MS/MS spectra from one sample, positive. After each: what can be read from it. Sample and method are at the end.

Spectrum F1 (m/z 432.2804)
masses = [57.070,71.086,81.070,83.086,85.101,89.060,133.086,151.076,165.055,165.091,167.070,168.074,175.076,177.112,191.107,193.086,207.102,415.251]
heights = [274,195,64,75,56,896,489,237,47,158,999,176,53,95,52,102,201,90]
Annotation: Best ion formula, uncertain: C18H42NO10+. This scan alone may not settle the call. Estimated probability 0.83. Retention 6.6 min.
Fragment ions: 207.102 = C12H15O3+; 193.086 = C11H13O3+; 191.107 = C12H15O2+; 177.112 = C8H17O4+; 175.076 = C11H11O2+; 167.070 = C9H11O3+; 165.091 = C10H13O2+; 165.055 = C9H9O3+; 151.076 = C9H11O2+; 133.086 = C6H13O3+; 89.060 = C4H9O2+; 85.101 = C6H13+; 83.086 = C6H11+; 81.070 = C6H9+; 71.086 = C5H11+; 57.070 = C4H9+

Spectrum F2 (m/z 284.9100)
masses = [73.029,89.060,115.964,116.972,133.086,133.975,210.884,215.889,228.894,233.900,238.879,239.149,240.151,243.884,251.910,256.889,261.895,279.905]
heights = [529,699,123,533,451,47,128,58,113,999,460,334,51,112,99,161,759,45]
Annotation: Likely inorganic or metal-containing ion. Estimated probability 0.80. Retention 6.7 min.

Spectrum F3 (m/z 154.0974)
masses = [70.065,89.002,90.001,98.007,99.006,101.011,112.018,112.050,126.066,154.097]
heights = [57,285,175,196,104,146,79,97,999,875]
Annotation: Likely formula C7H11N3O ([M+H]+, ion C7H12N3O+). Estimated probability 0.81. Retention 6.6 min.
Fragment ions: 154.097 = C7H12N3O+ precursor; 126.066 = C5H8N3O+; 112.050 = C4H6N3O+; 70.065 = C4H8N+

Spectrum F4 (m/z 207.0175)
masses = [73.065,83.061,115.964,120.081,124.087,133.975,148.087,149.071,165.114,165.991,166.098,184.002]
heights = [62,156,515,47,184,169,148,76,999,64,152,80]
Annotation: Likely inorganic or metal-containing ion. This scan alone may not settle the call. Estimated probability 0.78. Retention 6.5 min.

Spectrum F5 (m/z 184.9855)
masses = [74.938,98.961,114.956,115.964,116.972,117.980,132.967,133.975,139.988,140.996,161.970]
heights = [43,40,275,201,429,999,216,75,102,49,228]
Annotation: Likely inorganic or metal-containing ion. Estimated probability 0.80. Retention 6.5 min.

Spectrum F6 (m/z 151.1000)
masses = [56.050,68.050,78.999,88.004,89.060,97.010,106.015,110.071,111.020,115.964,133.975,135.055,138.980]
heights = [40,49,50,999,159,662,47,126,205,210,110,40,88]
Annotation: Unassigned. Retention 6.6 min.

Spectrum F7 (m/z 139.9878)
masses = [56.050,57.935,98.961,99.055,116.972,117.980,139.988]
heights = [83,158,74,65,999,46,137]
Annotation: Likely inorganic or metal-containing ion. This scan alone may not settle the call. Estimated probability 0.78. Retention 6.5 min.

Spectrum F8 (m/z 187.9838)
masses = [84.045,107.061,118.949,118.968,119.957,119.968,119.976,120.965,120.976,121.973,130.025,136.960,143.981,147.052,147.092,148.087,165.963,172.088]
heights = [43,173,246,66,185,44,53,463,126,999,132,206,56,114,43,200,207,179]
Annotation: Likely inorganic or metal-containing ion. Estimated probability 0.80. Retention 6.8 min.

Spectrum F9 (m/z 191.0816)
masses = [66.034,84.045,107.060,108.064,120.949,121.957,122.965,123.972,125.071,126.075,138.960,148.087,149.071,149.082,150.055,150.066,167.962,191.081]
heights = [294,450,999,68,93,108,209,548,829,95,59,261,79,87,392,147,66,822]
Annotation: Fragments with one fitting formula: 125.071 C6H9N2O+, 107.060 C6H7N2+, 84.045 C4H6NO+, 66.034 C4H4N+. Retention 6.7 min.

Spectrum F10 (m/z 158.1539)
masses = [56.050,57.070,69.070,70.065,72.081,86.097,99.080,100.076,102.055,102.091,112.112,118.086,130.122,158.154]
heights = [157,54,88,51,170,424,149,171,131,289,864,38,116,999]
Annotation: Likely formula C9H19NO ([M+H]+, ion C9H20NO+). Estimated probability 0.83. Retention 6.5 min.
Fragment ions: 158.154 = C9H20NO+ precursor; 130.122 = C7H16NO+; 112.112 = C7H14N+; 102.091 = C5H12NO+; 100.076 = C5H10NO+; 99.080 = C6H11O+; 86.097 = C5H12N+; 72.081 = C4H10N+; 70.065 = C4H8N+; 69.070 = C5H9+; 57.070 = C4H9+; 56.050 = C3H6N+

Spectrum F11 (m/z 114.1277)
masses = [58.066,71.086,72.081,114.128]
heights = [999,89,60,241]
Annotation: Likely formula C7H15N ([M+H]+, ion C7H16N+). Estimated probability 0.86. Retention 6.4 min.
Fragment ions: 114.128 = C7H16N+ precursor; 72.081 = C4H10N+; 71.086 = C5H11+; 58.066 = C3H8N+

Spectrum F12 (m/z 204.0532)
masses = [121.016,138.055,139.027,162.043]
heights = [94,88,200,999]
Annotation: Likely formula C8H11N3O ([M+K]+, ion C8H11KN3O+). This ion alone may not settle the call. Estimated probability 0.83. Retention 6.6 min.
Fragment ions: 162.043 = C6H9KN3+; 139.027 = C4H8KN2O+; 121.016 = C4H6KN2+

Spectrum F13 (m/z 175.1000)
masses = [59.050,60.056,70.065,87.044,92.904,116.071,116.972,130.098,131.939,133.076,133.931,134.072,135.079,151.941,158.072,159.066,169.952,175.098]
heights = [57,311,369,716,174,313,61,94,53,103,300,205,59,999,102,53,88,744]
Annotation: Fragments with one fitting formula: 133.076 C8H9N2+, 70.065 C4H8N+. Retention 6.8 min.

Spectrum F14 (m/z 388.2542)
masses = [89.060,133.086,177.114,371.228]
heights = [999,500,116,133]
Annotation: Likely Octaethylene glycol, OCCOCCOCCOCCOCCOCCOCCOCCO (C16H34O9, [M+NH4]+). Estimated probability 0.89. Retention 6.5 min.
Ranked candidates for C16H34O9 [M+NH4]+: 0.89 Octaethylene glycol, OCCOCCOCCOCCOCCOCCOCCOCCO; 0.11 none of these
Fragment ions: 371.228 = C16H35O9+; 133.086 = C6H13O3+ from *CCOCCOCCO; 89.060 = C4H9O2+ from *CCOCCO

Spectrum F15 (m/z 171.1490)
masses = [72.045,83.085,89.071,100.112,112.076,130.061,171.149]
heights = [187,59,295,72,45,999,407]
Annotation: Likely formula C9H18N2O ([M+H]+, ion C9H19N2O+). Some main peaks are unassigned, so the spectrum may be mixed. Retention 6.6 min.

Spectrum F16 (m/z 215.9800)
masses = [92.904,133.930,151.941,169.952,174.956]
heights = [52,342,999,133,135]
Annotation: Likely inorganic or metal-containing ion. Estimated probability 0.80. Retention 6.8 min.

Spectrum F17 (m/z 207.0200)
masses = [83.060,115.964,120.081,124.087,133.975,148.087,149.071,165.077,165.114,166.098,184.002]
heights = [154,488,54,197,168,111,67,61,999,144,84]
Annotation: Unassigned. Retention 6.7 min.

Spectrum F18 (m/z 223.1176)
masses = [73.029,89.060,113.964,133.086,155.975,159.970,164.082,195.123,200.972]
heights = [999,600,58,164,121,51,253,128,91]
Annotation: [M+H]+ of C9H18O6; best candidate, uncertain: 2-[2-[2-(2-hydroxyethoxy)ethoxy]ethoxy]ethyl formate, O=COCCOCCOCCOCCO. Likely class: Carboxylic acids and derivatives. Estimated probability 0.52. Retention 6.5 min.
Ranked candidates for C9H18O6 [M+H]+: 0.52 2-[2-[2-(2-hydroxyethoxy)ethoxy]ethoxy]ethyl formate, O=COCCOCCOCCOCCO; 0.48 none of these
Fragment ions: 195.123 = C8H19O5+; 133.086 = C6H13O3+; 89.060 = C4H9O2+; 73.029 = C3H5O2+

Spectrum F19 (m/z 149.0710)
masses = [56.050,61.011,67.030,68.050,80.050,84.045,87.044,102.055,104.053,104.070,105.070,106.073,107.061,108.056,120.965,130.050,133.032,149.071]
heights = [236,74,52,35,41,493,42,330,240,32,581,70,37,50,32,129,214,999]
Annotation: Best ion formula, uncertain: C8H9N2O+. Retention 6.7 min.

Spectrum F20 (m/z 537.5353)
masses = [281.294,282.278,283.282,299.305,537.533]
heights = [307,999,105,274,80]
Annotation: Tentatively N-[2-(hexadecanoylamino)ethyl]hexadecanamide, CCCCCCCCCCCCCCCC(=O)NCCNC(=O)CCCCCCCCCCCCCCC or a related isomer (C34H68N2O2, [M+H]+). Likely class: Fatty Acyls. Estimated probability 0.68. Retention 6.7 min.
Ranked candidates for C34H68N2O2 [M+H]+: 0.68 N-[2-(hexadecanoylamino)ethyl]hexadecanamide, CCCCCCCCCCCCCCCC(=O)NCCNC(=O)CCCCCCCCCCCCCCC; 0.32 none of these
Fragment ions: 537.533 = C34H69N2O2+ precursor; 299.305 = C18H39N2O+; 282.278 = C18H36NO+; 281.294 = C18H37N2+

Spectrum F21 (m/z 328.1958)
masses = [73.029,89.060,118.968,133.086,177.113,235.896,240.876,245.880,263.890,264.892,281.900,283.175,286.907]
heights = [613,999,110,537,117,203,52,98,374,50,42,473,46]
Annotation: Likely O=COCCOCCOCCOCCOCCOCCO (C13H26O8, [M+NH4]+). Likely class: Carboxylic acids and derivatives. Estimated probability 0.73. Retention 6.6 min.
Ranked candidates for C13H26O8 [M+NH4]+: 0.73 O=COCCOCCOCCOCCOCCOCCO; 0.27 none of these
Fragment ions: 283.175 = C12H27O7+; 177.113 = C8H17O4+ from *CCOCCOCCOCCO; 133.086 = C6H13O3+ from *CCOCCOCCO; 89.060 = C4H9O2+ from *CCOCCO; 73.029 = C3H5O2+

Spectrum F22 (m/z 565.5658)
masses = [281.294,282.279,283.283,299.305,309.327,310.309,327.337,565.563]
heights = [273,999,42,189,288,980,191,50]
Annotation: Likely N-[2-(hexadecanoylamino)ethyl]octadecanamide, CCCCCCCCCCCCCCCCCC(=O)NCCNC(=O)CCCCCCCCCCCCCCC or a close isomer (C36H72N2O2, [M+H]+). Estimated probability 0.73. Retention 6.5 min.
Ranked candidates for C36H72N2O2 [M+H]+: 0.73 N-[2-(hexadecanoylamino)ethyl]octadecanamide, CCCCCCCCCCCCCCCCCC(=O)NCCNC(=O)CCCCCCCCCCCCCCC; 0.27 none of these
Fragment ions: 565.563 = C36H73N2O2+ precursor; 327.337 = C20H43N2O+; 310.309 = C20H40NO+; 309.327 = C20H41N2+; 299.305 = C18H39N2O+; 282.279 = C18H36NO+; 281.294 = C18H37N2+

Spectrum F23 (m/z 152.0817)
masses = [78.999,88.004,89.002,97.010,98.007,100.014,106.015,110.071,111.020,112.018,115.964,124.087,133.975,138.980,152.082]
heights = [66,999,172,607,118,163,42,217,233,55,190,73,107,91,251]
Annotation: Best ion formula, uncertain: C7H10N3O+. Some main peaks are unassigned, so the spectrum may be mixed. Retention 6.8 min.

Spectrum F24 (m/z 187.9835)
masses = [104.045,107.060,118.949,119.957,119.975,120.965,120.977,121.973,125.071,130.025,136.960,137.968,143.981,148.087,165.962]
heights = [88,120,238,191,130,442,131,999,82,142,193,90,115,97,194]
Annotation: Likely inorganic or metal-containing ion. Estimated probability 0.80. Retention 6.4 min.

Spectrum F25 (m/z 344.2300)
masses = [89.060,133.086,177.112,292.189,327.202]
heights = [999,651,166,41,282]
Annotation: Fragments with one fitting formula: 133.086 C6H13O3+, 89.060 C4H9O2+. Retention 6.5 min.

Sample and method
Source given for the study: environmental samples
Mass spectrometer: Q Exactive
Preparation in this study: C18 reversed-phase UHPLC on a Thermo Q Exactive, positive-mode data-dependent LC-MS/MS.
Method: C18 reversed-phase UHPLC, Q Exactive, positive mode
Project: EMP 500 Metabolomics
Repository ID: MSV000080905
